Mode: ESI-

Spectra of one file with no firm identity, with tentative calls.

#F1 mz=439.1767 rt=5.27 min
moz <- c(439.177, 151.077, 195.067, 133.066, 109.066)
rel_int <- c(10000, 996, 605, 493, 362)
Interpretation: C25H27O7-; most likely C25H28O7 as [M-H]-. No structure assigned.
Peak formulas, by exact mass: 109.066 C7H9O-; 133.066 C9H9O-; 151.077 C9H11O2-; 195.067 C10H11O4-; 439.177 precursor

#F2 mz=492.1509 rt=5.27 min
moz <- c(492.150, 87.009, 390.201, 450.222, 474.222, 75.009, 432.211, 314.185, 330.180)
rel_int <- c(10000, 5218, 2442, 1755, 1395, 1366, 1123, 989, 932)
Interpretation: By mass alone: 87.009 C3H3O3-, 75.009 C2H3O3-. No formula scored well. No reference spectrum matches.

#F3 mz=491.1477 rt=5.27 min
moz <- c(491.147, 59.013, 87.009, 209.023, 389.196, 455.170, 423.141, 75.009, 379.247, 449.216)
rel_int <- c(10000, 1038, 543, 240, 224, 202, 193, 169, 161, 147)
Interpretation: Tentative composition C25H28ClO8-.
Peak formulas, by exact mass: 59.013 C2H3O2-; 75.009 C2H3O3-; 87.009 C3H3O3-; 209.023 C7H10ClO5-; 455.170 C25H27O8- loss of HCl; 491.147 precursor
